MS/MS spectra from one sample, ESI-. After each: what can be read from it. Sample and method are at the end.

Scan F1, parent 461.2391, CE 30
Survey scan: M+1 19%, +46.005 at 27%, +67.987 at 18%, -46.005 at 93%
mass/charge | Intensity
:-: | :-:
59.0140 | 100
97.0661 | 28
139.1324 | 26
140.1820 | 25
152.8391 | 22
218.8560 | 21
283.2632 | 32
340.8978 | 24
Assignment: Best ion formula, uncertain: C22H37O10-. (p = 0.66). tR 335 s.
Peak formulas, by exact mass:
  m/z 283.2632 C18H35O2-
  m/z 97.0661 C6H9O-
  m/z 59.0140 C2H3O2-

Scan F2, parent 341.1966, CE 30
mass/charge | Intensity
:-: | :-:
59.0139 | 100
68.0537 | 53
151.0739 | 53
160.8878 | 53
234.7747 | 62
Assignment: Composition C18H29O6-; not identified further. This scan alone may not settle the call. Some main peaks are unassigned, so the spectrum may be mixed. The spectrum may be mixed. tR 335 s.

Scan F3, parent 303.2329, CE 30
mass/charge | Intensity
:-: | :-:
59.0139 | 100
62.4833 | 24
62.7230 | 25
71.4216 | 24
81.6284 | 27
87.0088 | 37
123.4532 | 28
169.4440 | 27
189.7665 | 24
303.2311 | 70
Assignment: Best ion formula, uncertain: C20H31O2-. This scan alone may not settle the call. Some main peaks are unassigned, so the spectrum may be mixed. The spectrum may be mixed. tR 335 s.

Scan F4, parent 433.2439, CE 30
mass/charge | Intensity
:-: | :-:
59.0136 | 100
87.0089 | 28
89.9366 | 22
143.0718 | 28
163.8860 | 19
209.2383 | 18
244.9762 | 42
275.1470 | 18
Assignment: No annotation. The spectrum may be mixed. tR 335 s.

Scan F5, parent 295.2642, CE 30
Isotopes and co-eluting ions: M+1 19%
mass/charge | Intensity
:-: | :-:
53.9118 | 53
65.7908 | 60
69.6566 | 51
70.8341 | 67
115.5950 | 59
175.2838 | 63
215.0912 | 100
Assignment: Best ion formula, uncertain: C19H35O2-. This scan alone may not settle the call. Some main peaks are unassigned, so the spectrum may be mixed. tR 335 s.

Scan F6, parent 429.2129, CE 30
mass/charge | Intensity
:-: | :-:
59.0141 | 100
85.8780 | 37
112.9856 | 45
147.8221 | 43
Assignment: Best ion formula, uncertain: C21H33O9-. This scan alone may not settle the call. Some main peaks are unassigned, so the spectrum may be mixed. The spectrum may be mixed. tR 335 s.

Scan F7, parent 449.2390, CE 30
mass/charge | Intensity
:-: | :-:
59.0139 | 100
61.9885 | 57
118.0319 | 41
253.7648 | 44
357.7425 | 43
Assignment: Best ion formula, uncertain: C21H37O10-. This ion alone may not settle the call. Some main peaks are unassigned, so the spectrum may be mixed. The spectrum may be mixed. tR 335 s.

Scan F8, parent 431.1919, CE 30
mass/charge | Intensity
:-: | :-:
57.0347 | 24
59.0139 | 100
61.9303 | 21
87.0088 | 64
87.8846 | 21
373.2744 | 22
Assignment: Best ion formula, uncertain: C20H31O10-. (p = 0.62) The spectrum may be mixed. tR 335 s.
Peak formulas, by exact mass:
  m/z 87.0088 C3H3O3-
  m/z 59.0139 C2H3O2-
  m/z 57.0347 C3H5O-

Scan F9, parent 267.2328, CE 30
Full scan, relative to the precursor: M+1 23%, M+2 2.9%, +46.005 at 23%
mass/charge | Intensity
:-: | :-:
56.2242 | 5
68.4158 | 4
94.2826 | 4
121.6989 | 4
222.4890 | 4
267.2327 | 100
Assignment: Composition C17H31O2-; not identified further. This scan alone may not settle the call. tR 336 s.

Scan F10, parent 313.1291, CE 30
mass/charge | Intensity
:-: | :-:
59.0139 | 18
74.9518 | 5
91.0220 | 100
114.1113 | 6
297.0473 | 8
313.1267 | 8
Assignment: Best ion formula, uncertain: C15H21O7-. This ion alone may not settle the call. Some main peaks are unassigned, so the spectrum may be mixed. The spectrum may be mixed. tR 336 s.

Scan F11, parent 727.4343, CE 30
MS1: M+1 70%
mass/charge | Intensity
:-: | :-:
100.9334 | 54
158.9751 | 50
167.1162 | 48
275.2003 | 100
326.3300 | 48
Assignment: Best ion formula, uncertain: C42H64O8P-. This scan alone may not settle the call. Some main peaks are unassigned, so the spectrum may be mixed. tR 336 s.

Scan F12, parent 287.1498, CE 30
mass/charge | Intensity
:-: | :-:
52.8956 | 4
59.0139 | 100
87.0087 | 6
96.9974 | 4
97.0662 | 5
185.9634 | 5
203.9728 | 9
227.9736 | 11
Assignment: Best ion formula, uncertain: C14H23O6-. (p = 0.57) The spectrum may be mixed. tR 337 s.
Peak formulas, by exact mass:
  m/z 97.0662 C6H9O-
  m/z 87.0087 C3H3O3-
  m/z 59.0139 C2H3O2-

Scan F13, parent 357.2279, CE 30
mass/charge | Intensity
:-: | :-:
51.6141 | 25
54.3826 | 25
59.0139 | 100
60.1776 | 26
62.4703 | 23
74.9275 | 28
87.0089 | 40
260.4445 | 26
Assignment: Best ion formula, uncertain: C19H33O6-. Some main peaks are unassigned, so the spectrum may be mixed. The spectrum may be mixed. tR 337 s.

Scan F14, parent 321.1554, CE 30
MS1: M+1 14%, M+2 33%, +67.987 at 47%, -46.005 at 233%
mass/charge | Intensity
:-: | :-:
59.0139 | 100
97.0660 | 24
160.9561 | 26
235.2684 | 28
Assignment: Best ion formula, uncertain: C14H25O8-. (p = 0.88). tR 337 s.
Peak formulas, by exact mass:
  m/z 97.0660 C6H9O-
  m/z 59.0139 C2H3O2-

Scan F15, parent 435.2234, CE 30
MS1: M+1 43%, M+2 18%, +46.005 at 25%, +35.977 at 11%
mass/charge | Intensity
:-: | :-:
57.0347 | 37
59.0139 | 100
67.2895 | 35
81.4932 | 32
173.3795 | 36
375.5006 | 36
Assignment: Best ion formula, uncertain: C20H35O10-. This scan alone may not settle the call. tR 338 s.

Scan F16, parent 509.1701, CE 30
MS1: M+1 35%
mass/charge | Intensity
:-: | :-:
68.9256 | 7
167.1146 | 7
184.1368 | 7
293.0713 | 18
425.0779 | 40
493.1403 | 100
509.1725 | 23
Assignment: Formula candidates: C22H29N4O8S- 0.08. tR 338 s.

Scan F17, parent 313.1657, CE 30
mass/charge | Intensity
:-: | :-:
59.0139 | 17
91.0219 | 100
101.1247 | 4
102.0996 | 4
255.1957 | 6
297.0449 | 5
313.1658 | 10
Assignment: Best ion formula, uncertain: C16H25O6-. This scan alone may not settle the call. Some main peaks are unassigned, so the spectrum may be mixed. The spectrum may be mixed. tR 338 s.

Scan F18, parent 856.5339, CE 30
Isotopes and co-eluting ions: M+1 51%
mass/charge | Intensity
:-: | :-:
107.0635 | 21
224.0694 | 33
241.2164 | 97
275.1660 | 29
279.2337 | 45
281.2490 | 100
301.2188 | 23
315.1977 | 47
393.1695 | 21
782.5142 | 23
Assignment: Best ion formula, uncertain: C45H79NO12P-. (p = 0.61). tR 338 s.
Peak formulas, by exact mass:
  m/z 393.1695 C24H25O5-
  m/z 281.2490 C18H33O2-
  m/z 279.2337 C18H31O2-
  m/z 275.1660 C17H23O3-
  m/z 241.2164 C15H29O2-
  m/z 224.0694 C7H15NO5P-

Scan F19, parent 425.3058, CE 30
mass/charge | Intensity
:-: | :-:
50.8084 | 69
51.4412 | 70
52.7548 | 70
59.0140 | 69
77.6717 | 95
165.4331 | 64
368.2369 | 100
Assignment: Best ion formula, uncertain: C28H41O3-. This scan alone may not settle the call. Some main peaks are unassigned, so the spectrum may be mixed. The spectrum may be mixed. tR 338 s.

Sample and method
MS platform: Thermo Orbitrap ID-X Tribrid
Study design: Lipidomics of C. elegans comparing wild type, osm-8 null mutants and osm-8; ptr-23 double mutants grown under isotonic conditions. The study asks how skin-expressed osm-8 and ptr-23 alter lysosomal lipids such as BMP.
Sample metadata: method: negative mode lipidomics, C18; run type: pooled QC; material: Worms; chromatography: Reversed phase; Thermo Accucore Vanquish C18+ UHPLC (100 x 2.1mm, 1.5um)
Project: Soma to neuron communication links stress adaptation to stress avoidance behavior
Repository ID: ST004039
